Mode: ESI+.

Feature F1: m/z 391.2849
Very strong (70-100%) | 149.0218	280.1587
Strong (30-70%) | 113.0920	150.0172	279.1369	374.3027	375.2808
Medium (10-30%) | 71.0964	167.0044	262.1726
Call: Ion formula probably C24H39O4+. Much of the strong signal is not assigned to this ion. Eluted at 25.7 min.

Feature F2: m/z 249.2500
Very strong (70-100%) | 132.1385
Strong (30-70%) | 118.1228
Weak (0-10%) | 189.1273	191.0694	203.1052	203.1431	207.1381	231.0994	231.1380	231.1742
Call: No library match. No formula scored well. Eluted at 25.8 min.

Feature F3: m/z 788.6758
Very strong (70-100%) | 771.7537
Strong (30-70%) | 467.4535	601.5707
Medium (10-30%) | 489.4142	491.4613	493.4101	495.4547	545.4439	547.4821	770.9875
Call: Ion formula probably C49H90NO6+. Eluted at 25.9 min.

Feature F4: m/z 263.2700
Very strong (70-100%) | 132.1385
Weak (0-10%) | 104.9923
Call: Ion formula probably C14H35N2O2+. Eluted at 25.9 min.
Annotated peaks: 132.1385 C7H18NO+

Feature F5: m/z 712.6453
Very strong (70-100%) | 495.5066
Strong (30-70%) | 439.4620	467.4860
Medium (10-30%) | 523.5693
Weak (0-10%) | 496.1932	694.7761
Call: Ion formula probably C43H86NO6+. A better scan would help confirm this. Eluted at 26.0 min.

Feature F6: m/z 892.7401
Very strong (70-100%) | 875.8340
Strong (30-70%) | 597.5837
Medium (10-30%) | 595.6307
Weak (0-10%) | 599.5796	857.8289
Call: Ion formula probably C57H98NO6+. Much of the strong signal is not assigned to this ion. Eluted at 26.0 min.

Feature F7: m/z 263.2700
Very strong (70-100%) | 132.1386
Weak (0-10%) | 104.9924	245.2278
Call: Ion formula probably C14H35N2O2+. Eluted at 26.1 min.
Annotated peaks: 132.1386 C7H18NO+

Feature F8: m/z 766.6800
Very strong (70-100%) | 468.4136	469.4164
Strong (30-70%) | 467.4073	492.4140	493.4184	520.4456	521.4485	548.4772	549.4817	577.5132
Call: Ion formula probably C47H90NO6+. What was isolated is the M+2 isotope of that ion. Eluted at 26.1 min.

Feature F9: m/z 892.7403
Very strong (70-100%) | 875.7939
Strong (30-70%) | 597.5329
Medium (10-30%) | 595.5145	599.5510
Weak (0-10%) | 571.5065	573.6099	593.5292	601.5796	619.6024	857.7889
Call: Ion formula probably C57H98NO6+. Much of the strong signal is not assigned to this ion. Eluted at 26.2 min.

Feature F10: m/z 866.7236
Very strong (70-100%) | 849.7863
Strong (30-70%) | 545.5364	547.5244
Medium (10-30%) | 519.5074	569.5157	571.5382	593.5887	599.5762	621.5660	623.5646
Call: Ion formula probably C55H96NO6+. Eluted at 26.3 min.

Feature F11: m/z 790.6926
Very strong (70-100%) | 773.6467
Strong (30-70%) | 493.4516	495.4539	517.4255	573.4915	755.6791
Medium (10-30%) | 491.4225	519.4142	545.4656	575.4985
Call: Composition C49H92NO6+; not identified further. Eluted at 26.3 min.

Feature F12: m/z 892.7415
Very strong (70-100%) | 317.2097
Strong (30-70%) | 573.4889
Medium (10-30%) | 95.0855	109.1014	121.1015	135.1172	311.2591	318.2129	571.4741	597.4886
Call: Composition C57H98NO6+; not identified further. Class: Glycerolipids. Eluted at 26.3 min.
Annotated peaks: 597.4886 C39H65O4+; 573.4889 C37H65O4+; 571.4741 C37H63O4+; 311.2591 C19H35O3+; 135.1172 C10H15+; 121.1015 C9H13+; 109.1014 C8H13+; 95.0855 C7H11+

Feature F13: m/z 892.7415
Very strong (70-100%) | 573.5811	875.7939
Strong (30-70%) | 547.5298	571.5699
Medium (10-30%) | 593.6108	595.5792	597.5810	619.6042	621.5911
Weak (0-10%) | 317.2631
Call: Composition C57H98NO6+; not identified further. A better scan would help confirm this. Eluted at 26.3 min.

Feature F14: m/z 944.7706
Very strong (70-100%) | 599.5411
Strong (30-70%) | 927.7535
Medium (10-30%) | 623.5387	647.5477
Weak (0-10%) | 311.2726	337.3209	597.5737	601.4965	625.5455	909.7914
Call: Composition C61H102NO6+; not identified further. A better scan would help confirm this. Eluted at 26.5 min.
Annotated peaks: 647.5477 C40H73NO5+•; 623.5387 C42H71O3+; 601.4965 C42H65O2+; 599.5411 C40H71O3+

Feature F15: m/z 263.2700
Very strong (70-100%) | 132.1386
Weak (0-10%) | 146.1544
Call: Ion formula probably C14H35N2O2+. A better scan would help confirm this. Eluted at 26.6 min.
Annotated peaks: 132.1386 C7H18NO+

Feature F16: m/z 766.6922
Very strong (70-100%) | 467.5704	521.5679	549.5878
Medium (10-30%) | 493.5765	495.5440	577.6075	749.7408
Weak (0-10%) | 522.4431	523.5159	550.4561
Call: Ion formula probably C47H92NO6+. A better scan would help confirm this. Eluted at 26.6 min.

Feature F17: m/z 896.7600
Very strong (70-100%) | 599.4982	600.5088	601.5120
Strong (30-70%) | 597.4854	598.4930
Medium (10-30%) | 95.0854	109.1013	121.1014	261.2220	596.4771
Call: Ion formula probably C57H100NO6+. What was isolated is the M+2 isotope of that ion. Eluted at 26.6 min.

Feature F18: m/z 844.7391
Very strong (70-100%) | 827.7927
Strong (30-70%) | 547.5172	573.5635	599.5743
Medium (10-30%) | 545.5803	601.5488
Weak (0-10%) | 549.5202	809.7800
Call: Composition C53H98NO6+; not identified further. A better scan would help confirm this. Eluted at 26.8 min.

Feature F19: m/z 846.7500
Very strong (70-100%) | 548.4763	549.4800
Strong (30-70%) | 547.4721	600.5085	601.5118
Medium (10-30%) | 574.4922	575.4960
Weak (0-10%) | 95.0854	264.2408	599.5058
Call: Ion formula probably C53H98NO6+. What was isolated is the M+2 isotope of that ion. Eluted at 26.8 min.

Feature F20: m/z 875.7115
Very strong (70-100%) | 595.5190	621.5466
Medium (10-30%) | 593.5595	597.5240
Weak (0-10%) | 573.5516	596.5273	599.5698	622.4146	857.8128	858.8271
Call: Composition C55H96NaO6+; not identified further. A better scan would help confirm this. Eluted at 26.8 min.

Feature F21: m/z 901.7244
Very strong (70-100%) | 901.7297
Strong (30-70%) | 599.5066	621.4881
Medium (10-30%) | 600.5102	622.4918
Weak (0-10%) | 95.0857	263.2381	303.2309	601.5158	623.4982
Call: Ion formula probably C57H98NaO6+. Eluted at 26.9 min.
Annotated peaks: 901.7297 precursor; 599.5066 C39H67O4+; 263.2381 C18H31O+; 95.0857 C7H11+

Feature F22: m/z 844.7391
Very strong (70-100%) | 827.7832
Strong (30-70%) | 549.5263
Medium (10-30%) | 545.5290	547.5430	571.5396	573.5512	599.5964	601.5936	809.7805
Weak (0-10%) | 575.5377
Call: Composition C53H98NO6+; not identified further. Class: Glycerolipids. A better scan would help confirm this. Eluted at 26.9 min.
Annotated peaks: 601.5936 C41H77O2+; 599.5964 C38H79O4+; 575.5377 C38H71O3+; 573.5512 C38H71NO2+•; 549.5263 C36H69O3+; 547.5430 C37H71O2+; 545.5290 C37H69O2+

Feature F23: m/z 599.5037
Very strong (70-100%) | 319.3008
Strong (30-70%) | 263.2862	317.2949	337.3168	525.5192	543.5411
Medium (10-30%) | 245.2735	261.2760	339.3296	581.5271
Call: Ion formula probably C39H67O4+. Eluted at 26.9 min.

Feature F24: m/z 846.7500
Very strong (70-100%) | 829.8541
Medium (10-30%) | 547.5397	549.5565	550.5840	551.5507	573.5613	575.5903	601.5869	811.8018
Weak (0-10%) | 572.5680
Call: Ion formula probably C53H100NO6+. A better scan would help confirm this. Eluted at 27.0 min.

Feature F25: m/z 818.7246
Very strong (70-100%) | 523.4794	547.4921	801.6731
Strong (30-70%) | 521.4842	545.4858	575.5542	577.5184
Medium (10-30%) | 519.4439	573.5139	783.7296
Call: Ion formula probably C51H96NO6+. Eluted at 27.0 min.

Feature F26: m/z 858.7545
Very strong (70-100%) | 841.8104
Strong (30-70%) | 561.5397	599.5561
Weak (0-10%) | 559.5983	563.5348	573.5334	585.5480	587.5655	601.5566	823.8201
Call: Ion formula probably C54H100NO6+. Much of the strong signal is not assigned to this ion. Eluted at 27.1 min.

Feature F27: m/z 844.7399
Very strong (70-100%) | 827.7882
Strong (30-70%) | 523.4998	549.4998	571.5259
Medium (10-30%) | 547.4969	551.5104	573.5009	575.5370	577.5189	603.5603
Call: Ion formula probably C53H98NO6+. Eluted at 27.1 min.

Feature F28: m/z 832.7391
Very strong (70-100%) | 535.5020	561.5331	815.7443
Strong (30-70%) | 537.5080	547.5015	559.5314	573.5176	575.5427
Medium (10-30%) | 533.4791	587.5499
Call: Ion formula probably C52H98NO6+. Eluted at 27.1 min.

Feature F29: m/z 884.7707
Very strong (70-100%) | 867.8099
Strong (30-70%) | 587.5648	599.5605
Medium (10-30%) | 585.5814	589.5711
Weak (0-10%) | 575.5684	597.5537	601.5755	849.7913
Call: Ion formula probably C56H102NO6+. Much of the strong signal is not assigned to this ion. Eluted at 27.1 min.

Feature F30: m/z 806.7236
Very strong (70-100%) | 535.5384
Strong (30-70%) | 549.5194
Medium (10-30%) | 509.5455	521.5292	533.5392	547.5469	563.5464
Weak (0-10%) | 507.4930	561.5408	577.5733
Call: Composition C50H96NO6+; not identified further. A better scan would help confirm this. Eluted at 27.1 min.

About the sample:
Mass spectrometer: LTQ Velos ETD
Method: LC-MS/MS lipidomics, positive mode
Run type: pooled QC
Project: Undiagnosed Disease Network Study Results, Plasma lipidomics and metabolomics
